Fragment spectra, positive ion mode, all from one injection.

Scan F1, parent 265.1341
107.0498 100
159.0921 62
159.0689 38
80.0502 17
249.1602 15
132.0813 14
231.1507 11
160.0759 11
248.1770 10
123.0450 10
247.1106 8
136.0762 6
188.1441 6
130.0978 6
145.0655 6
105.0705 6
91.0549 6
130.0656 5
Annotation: Ion formula probably C17H17N2O+. Confidence 0.77. Eluted at 8.4 min.
Peak assignments: 80.0502 C5H6N+ (loss of C12H11NO) | 91.0549 C7H7+ (loss of C10H10N2O) | 105.0705 C8H9+ (loss of C9H8N2O) | 107.0498 C7H7O+ (loss of C10H10N2) | 130.0656 C9H8N+ (loss of C8H9NO) | 132.0813 C9H10N+ (loss of C8H7NO) | 136.0762 C8H10NO+ (loss of C9H7N) | 145.0655 C10H9O+ (loss of C7H8N2) | 159.0689 C10H9NO+• | 159.0921 C10H11N2+ (loss of C7H6O) | 160.0759 C10H10NO+ (loss of C7H7N)

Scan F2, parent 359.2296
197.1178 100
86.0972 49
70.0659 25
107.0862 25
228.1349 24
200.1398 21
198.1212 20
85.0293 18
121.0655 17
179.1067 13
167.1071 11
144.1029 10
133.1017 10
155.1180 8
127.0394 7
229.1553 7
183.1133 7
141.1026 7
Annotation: Ion formula probably C16H31N4O5+. This spectrum alone may not be enough to confirm it. Confidence 0.53. Eluted at 8.4 min.
Peak assignments: 70.0659 C4H8N+ | 85.0293 C4H5O2+ | 86.0972 C5H12N+ | 107.0862 C8H11+ | 121.0655 C8H9O+ | 127.0394 C6H7O3+ | 133.1017 C10H13+ | 141.1026 C7H13N2O+ | 144.1029 C7H14NO2+ | 155.1180 C8H15N2O+ | 167.1071 C10H15O2+ (loss of C6H16N4O3) | 183.1133 C9H15N2O2+ (loss of C7H16N2O3) | 197.1178 C11H17O3+ (loss of C5H14N4O2) | 200.1398 C9H18N3O2+ (loss of C7H13NO3) | 228.1349 C10H18N3O3+ (loss of C6H13NO2) | 229.1553 C11H21N2O3+ (loss of C5H10N2O2)
Possible structures for C16H30N4O5 [M+H]+ (probability): 9% Ile-Gln-Val, CCC(C)C(N)C(=O)NC(CCC(N)=O)C(=O)NC(C(=O)O)C(C)C | 5% Leu-Gln-Val, CC(C)CC(N)C(=O)NC(CCC(N)=O)C(=O)NC(C(=O)O)C(C)C | 86% not listed

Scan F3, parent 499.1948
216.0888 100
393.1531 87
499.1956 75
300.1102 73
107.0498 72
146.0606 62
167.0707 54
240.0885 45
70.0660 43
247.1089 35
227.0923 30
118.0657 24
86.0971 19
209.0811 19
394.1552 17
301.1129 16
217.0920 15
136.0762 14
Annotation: By mass alone: 146.0606 C9H8NO+, 136.0762 C8H10NO+, 118.0657 C8H8N+, 107.0498 C7H7O+, 86.0971 C5H12N+, 70.0660 C4H8N+. Eluted at 8.5 min.

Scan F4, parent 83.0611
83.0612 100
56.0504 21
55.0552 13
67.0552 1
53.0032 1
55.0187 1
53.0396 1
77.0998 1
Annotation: Ion formula probably C4H7N2+. Confidence 0.83. Eluted at 8.5 min.
Peak assignments: 56.0504 C3H6N+ (loss of HCN) | 83.0612 C4H7N2+ (precursor)
Possible structures for C4H6N2 [M+H]+ (probability): 9% Fomepizole, Cc1cn[nH]c1 | 7% 4-methylimidazole, Cc1cnc[nH]1 | 5% 1-Methylimidazole, Cn1ccnc1 | 4% 2-Methylimidazole, Cc1ncc[nH]1 | 75% not listed

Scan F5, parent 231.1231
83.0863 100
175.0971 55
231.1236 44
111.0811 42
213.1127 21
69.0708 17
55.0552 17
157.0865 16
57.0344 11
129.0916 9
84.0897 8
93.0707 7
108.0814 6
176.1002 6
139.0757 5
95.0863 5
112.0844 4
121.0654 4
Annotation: C11H19O5+; most likely C11H18O5 as [M+H]+. No structure assigned. Confidence 0.85. Eluted at 8.5 min.
Peak assignments: 55.0552 C4H7+ (loss of C7H12O5) | 57.0344 C3H5O+ (loss of C8H14O4) | 69.0708 C5H9+ (loss of C6H10O5) | 83.0863 C6H11+ (loss of C5H8O5) | 93.0707 C7H9+ (loss of C4H10O5) | 95.0863 C7H11+ (loss of C4H8O5) | 111.0811 C7H11O+ (loss of C4H8O4) | 129.0916 C7H13O2+ (loss of C4H6O3) | 139.0757 C8H11O2+ (loss of C3H8O3) | 157.0865 C8H13O3+ (loss of C3H6O2) | 175.0971 C8H15O4+ (loss of C3H4O) | 213.1127 C11H17O4+ (loss of H2O) | 231.1236 C11H19O5+ (precursor)
Possible structures for C11H18O5 [M+H]+ (probability): 29% 8-(oxiran-2-ylmethoxy)-8-oxooctanoic acid, O=C(O)CCCCCCC(=O)OCC1CO1 | 71% not listed

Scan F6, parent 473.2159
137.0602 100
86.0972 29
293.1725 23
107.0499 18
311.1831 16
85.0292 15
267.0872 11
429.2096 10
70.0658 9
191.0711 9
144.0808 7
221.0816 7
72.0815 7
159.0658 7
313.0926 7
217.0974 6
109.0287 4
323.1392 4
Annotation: By mass alone: 159.0658 C7H11O4+, 107.0499 C7H7O+, 86.0972 C5H12N+, 85.0292 C4H5O2+, 72.0815 C4H10N+, 70.0658 C4H8N+. Eluted at 8.5 min.

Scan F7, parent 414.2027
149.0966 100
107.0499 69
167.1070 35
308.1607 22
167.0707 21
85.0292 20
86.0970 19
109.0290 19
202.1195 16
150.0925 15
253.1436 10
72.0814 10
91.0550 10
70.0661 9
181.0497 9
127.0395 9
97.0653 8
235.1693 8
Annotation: By mass alone: 150.0925 C9H12NO+, 149.0966 C10H13O+, 127.0395 C6H7O3+, 109.0290 C6H5O2+, 107.0499 C7H7O+, 97.0653 C6H9O+, 91.0550 C7H7+, 86.0970 C5H12N+, 85.0292 C4H5O2+, 72.0814 C4H10N+. Eluted at 8.5 min.

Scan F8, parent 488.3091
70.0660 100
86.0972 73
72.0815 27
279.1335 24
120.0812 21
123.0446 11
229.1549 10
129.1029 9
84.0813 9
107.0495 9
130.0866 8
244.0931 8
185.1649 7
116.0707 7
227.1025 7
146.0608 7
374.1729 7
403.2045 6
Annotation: C22H42N5O7+; most likely C22H41N5O7 as [M+H]+. No structure assigned. This scan alone may not settle the call. Confidence 0.88. Eluted at 8.4 min.
Peak assignments: 70.0660 C4H8N+ | 72.0815 C4H10N+ | 84.0813 C5H10N+ | 86.0972 C5H12N+ | 107.0495 C7H7O+ | 116.0707 C5H10NO2+ | 120.0812 C8H10N+ | 123.0446 C7H7O2+ | 129.1029 C6H13N2O+ | 130.0866 C6H12NO2+ | 146.0608 C9H8NO+

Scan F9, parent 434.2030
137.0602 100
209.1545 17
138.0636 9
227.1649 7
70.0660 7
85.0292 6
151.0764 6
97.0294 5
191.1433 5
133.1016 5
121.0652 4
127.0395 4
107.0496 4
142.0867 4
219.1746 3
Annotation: C19H32NO10+; most likely C19H28O10 as [M+NH4]+. No structure assigned. Confidence 0.84. Eluted at 8.4 min.
Peak assignments: 85.0292 C4H5O2+ | 97.0294 C5H5O2+ | 107.0496 C7H7O+ | 121.0652 C8H9O+ | 127.0395 C6H7O3+ | 133.1016 C10H13+ | 137.0602 C8H9O2+ | 151.0764 C9H11O2+ | 191.1433 C13H19O+ | 209.1545 C13H21O2+ | 227.1649 C13H23O3+

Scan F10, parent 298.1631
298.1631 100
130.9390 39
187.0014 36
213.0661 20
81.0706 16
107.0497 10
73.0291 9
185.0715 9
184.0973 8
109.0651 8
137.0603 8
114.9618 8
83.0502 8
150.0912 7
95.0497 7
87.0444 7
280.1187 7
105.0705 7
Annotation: Ion formula C13H25NNaO5+; adduct and structure open. Another ion of the same compound would help confirm this. Eluted at 8.5 min.

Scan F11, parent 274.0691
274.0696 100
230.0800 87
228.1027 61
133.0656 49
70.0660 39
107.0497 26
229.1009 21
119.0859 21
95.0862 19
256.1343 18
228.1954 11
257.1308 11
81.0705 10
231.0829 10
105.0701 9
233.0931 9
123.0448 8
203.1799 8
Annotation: Ion formula probably C12H13NNaO5+. Confidence 0.51. Eluted at 8.4 min.
Peak assignments: 70.0660 C4H8N+ | 81.0705 C6H9+ (loss of C6H4NNaO5) | 95.0862 C7H11+ (loss of C5H2NNaO5) | 105.0701 C8H9+ (loss of C4H4NNaO5) | 107.0497 C7H7O+ (loss of C5H6NNaO4) | 119.0859 C9H11+ (loss of C3H2NNaO5) | 123.0448 C7H7O2+ (loss of C5H6NNaO3) | 133.0656 C9H9O+ (loss of C3H4NNaO4) | 230.0800 C11H13NNaO3+ (loss of CO2) | 274.0696 C12H13NNaO5+ (precursor)

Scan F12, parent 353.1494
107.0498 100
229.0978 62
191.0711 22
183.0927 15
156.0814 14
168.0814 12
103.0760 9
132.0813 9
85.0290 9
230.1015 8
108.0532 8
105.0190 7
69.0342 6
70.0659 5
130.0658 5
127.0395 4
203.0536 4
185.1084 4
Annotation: Tentative formulas, best first: C12H25N4O6S+, score 0.30. By mass alone: 156.0814 C11H10N+, 132.0813 C9H10N+, 107.0498 C7H7O+, 105.0190 C3H5O4+, 103.0760 C5H11O2+, 85.0290 C4H5O2+, 70.0659 C4H8N+, 69.0342 C4H5O+. Eluted at 8.5 min.

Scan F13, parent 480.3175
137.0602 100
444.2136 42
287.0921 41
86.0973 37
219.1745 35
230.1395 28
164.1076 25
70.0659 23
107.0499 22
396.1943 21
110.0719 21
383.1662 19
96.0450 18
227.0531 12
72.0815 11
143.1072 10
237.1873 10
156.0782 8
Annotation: By mass alone: 164.1076 C10H14NO+, 143.1072 C8H15O2+, 110.0719 C5H8N3+, 107.0499 C7H7O+, 96.0450 C5H6NO+, 86.0973 C5H12N+, 72.0815 C4H10N+, 70.0659 C4H8N+. Eluted at 8.5 min.

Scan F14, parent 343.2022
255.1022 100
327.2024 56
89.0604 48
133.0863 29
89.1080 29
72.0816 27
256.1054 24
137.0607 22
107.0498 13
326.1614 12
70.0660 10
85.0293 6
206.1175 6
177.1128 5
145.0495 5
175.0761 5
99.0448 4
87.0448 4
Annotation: Ion formula probably C20H27N2O3+. Confidence 0.72. Eluted at 8.4 min.
Peak assignments: 70.0660 C4H8N+ | 72.0816 C4H10N+ | 85.0293 C4H5O2+ | 87.0448 C4H7O2+ | 89.1080 C4H13N2+ | 99.0448 C5H7O2+ | 107.0498 C7H7O+ | 137.0607 C8H9O2+ | 175.0761 C11H11O2+ (loss of C9H16N2O) | 255.1022 C16H15O3+ (loss of C4H12N2)

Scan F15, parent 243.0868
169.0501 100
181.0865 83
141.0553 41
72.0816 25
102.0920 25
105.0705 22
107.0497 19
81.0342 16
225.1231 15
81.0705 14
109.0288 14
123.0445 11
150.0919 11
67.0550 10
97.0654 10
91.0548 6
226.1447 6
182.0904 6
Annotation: C11H15O6+; most likely C11H14O6 as [M+H]+. No structure assigned. Confidence 0.85. Eluted at 8.5 min.
Peak assignments: 67.0550 C5H7+ (loss of C6H8O6) | 81.0342 C5H5O+ (loss of C6H10O5) | 81.0705 C6H9+ (loss of C5H6O6) | 91.0548 C7H7+ (loss of C4H8O6) | 97.0654 C6H9O+ (loss of C5H6O5) | 105.0705 C8H9+ (loss of C3H6O6) | 107.0497 C7H7O+ (loss of C4H8O5) | 109.0288 C6H5O2+ (loss of C5H10O4) | 123.0445 C7H7O2+ (loss of C4H8O4) | 141.0553 C7H9O3+ (loss of C4H6O3) | 169.0501 C8H9O4+ (loss of C3H6O2) | 181.0865 C10H13O3+ (loss of CH2O3)

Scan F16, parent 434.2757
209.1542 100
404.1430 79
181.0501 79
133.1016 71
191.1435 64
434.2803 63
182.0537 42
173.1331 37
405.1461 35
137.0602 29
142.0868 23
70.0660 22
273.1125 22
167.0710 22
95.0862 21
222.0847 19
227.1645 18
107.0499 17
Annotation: By mass alone: 173.1331 C13H17+, 142.0868 C7H12NO2+, 133.1016 C10H13+, 107.0499 C7H7O+, 95.0862 C7H11+. Eluted at 8.5 min.

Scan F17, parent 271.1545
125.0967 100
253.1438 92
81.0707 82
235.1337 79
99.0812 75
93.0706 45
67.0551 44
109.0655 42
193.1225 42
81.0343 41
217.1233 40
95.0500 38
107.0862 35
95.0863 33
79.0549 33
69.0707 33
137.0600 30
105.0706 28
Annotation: C14H23O5+; most likely C14H22O5 as [M+H]+. No structure assigned. Confidence 0.88. Eluted at 8.5 min.
Peak assignments: 67.0551 C5H7+ | 69.0707 C5H9+ | 79.0549 C6H7+ (loss of C8H16O5) | 81.0343 C5H5O+ (loss of C9H18O4) | 81.0707 C6H9+ (loss of C8H14O5) | 93.0706 C7H9+ (loss of C7H14O5) | 95.0500 C6H7O+ (loss of C8H16O4) | 95.0863 C7H11+ (loss of C7H12O5) | 99.0812 C6H11O+ (loss of C8H12O4) | 105.0706 C8H9+ (loss of C6H14O5) | 107.0862 C8H11+ (loss of C6H12O5) | 109.0655 C7H9O+ (loss of C7H14O4) | 125.0967 C8H13O+ (loss of C6H10O4) | 137.0600 C8H9O2+ (loss of C6H14O3) | 193.1225 C12H17O2+ (loss of C2H6O3) | 217.1233 C14H17O2+ (loss of 3 H2O) | 235.1337 C14H19O3+ (loss of 2 H2O)

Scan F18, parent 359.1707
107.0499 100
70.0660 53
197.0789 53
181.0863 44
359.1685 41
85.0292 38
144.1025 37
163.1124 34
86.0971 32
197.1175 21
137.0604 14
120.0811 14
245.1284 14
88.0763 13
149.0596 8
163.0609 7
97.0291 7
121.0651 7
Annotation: Neutral losses: C6H10O5 to 197.1175. By mass alone: 163.1124 C11H15O+, 163.0609 C6H11O5+, 144.1025 C7H14NO2+, 137.0604 C8H9O2+, 121.0651 C8H9O+, 120.0811 C8H10N+, 107.0499 C7H7O+, 97.0291 C5H5O2+, 88.0763 C4H10NO+, 86.0971 C5H12N+, 85.0292 C4H5O2+, 70.0660 C4H8N+. Eluted at 8.5 min.

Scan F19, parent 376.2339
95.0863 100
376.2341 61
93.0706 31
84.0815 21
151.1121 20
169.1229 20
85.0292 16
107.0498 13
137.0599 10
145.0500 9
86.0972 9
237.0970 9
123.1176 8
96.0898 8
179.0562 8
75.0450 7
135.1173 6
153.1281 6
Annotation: Ion formula probably C18H34NO7+. Confidence 0.65. Eluted at 8.5 min.
Peak assignments: 75.0450 C3H7O2+ | 84.0815 C5H10N+ | 85.0292 C4H5O2+ | 86.0972 C5H12N+ | 93.0706 C7H9+ | 95.0863 C7H11+ | 107.0498 C7H7O+ | 123.1176 C9H15+ | 135.1173 C10H15+ | 137.0599 C8H9O2+ | 145.0500 C6H9O4+ | 151.1121 C10H15O+ | 153.1281 C10H17O+ | 169.1229 C10H17O2+ | 179.0562 C6H11O6+ (loss of C12H23NO) | 376.2341 C18H34NO7+ (precursor)

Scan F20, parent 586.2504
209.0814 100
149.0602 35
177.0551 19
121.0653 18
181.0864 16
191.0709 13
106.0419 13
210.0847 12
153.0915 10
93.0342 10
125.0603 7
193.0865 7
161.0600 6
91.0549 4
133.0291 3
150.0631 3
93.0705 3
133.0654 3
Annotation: [M+NH4]+ of C27H36O13; a weak lead is Citrusin B, COc1cc(C(O)C(CO)Oc2c(OC)cc(C=CCO)cc2OC)ccc1OC1OC(CO)C(O)C(O)C1O or something close to it. Confidence 0.52. Eluted at 8.5 min.
Peak assignments: 93.0342 C6H5O+ | 106.0419 C7H6O+• | 121.0653 C8H9O+ | 125.0603 C7H9O2+ | 149.0602 C9H9O2+ | 153.0915 C9H13O2+ | 161.0600 C10H9O2+ | 177.0551 C10H9O3+ | 181.0864 C10H13O3+ | 191.0709 C11H11O3+ | 193.0865 C11H13O3+ | 209.0814 C11H13O4+
Possible structures for C27H36O13 [M+NH4]+ (probability): 30% Citrusin B, COc1cc(C(O)C(CO)Oc2c(OC)cc(C=CCO)cc2OC)ccc1OC1OC(CO)C(O)C(O)C1O | 11% Guaiacylglycerol beta-sinapyl ether 7-O-glucoside, COc1cc(C(OC2OC(CO)C(O)C(O)C2O)C(CO)Oc2c(OC)cc(C=CCO)cc2OC)ccc1O | 3% COc1cc(C(O)C(CO)Oc2c(OC)cc(C=CCOC3OC(CO)C(O)C(O)C3O)cc2OC)ccc1O | 56% not listed

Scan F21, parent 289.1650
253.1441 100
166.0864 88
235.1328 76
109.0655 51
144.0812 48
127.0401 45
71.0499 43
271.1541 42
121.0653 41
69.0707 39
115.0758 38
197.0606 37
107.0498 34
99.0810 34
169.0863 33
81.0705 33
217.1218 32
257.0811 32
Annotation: Ion formula probably C14H25O6+. Confidence 0.88. Eluted at 8.4 min.
Peak assignments: 69.0707 C5H9+ | 71.0499 C4H7O+ | 81.0705 C6H9+ | 99.0810 C6H11O+ (loss of C8H14O5) | 107.0498 C7H7O+ (loss of C7H18O5) | 109.0655 C7H9O+ (loss of C7H16O5) | 115.0758 C6H11O2+ (loss of C8H14O4) | 121.0653 C8H9O+ (loss of C6H16O5) | 127.0401 C6H7O3+ (loss of C8H18O3) | 169.0863 C9H13O3+ (loss of C5H12O3) | 253.1441 C14H21O4+ (loss of 2 H2O)

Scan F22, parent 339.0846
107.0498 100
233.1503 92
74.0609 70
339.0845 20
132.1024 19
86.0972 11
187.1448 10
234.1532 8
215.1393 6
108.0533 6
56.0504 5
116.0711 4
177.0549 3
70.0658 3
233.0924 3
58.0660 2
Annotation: By mass alone: 132.1024 C6H14NO2+, 107.0498 C7H7O+, 86.0972 C5H12N+, 74.0609 C3H8NO+. Eluted at 8.5 min.

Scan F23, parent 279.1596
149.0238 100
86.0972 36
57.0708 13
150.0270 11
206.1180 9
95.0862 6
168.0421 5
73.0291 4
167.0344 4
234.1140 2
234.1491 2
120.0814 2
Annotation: By mass alone: 149.0238 C8H5O3+, 95.0862 C7H11+, 86.0972 C5H12N+. Eluted at 8.4 min.

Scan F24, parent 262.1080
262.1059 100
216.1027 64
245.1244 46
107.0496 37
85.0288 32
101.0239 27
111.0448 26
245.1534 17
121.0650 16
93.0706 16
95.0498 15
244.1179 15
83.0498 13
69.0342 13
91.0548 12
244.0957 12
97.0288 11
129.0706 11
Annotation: Neutral losses: CH2O2 to 216.1027. By mass alone: 129.0706 C10H9+, 111.0448 C6H7O2+, 107.0496 C7H7O+, 101.0239 C4H5O3+, 97.0288 C5H5O2+, 95.0498 C6H7O+, 93.0706 C7H9+, 91.0548 C7H7+, 85.0288 C4H5O2+, 83.0498 C5H7O+, 69.0342 C4H5O+. Eluted at 8.5 min.

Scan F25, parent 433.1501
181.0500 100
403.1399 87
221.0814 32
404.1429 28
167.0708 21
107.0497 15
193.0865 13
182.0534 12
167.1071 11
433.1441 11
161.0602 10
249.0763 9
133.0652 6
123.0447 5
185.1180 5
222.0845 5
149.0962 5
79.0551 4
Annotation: C22H25O9+; most likely C22H24O9 as [M+H]+. No structure assigned. Confidence 0.85. Eluted at 8.5 min.
Peak assignments: 107.0497 C7H7O+ | 123.0447 C7H7O2+ | 133.0652 C9H9O+ | 149.0962 C10H13O+ | 161.0602 C10H9O2+ | 167.0708 C9H11O3+ | 167.1071 C10H15O2+ | 181.0500 C9H9O4+ | 185.1180 C10H17O3+ | 193.0865 C11H13O3+ | 221.0814 C12H13O4+ | 249.0763 C13H13O5+ (loss of C9H12O4) | 403.1399 C21H23O8+ (loss of CH2O)
Possible structures for C22H24O9 [M+H]+ (probability): 18% C=C(C(=O)c1cc(OC)c(O)c(OC)c1)C(CO)C(=O)c1cc(OC)c(O)c(OC)c1 | 9% COc1cc(C2OC(=O)C3C(c4cc(OC)c(O)c(OC)c4)OCC23)cc(OC)c1O (in silico) | 73% not listed

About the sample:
Species: Cyrtopodium glutiniferum
MS platform: Q Exactive Plus
Preparation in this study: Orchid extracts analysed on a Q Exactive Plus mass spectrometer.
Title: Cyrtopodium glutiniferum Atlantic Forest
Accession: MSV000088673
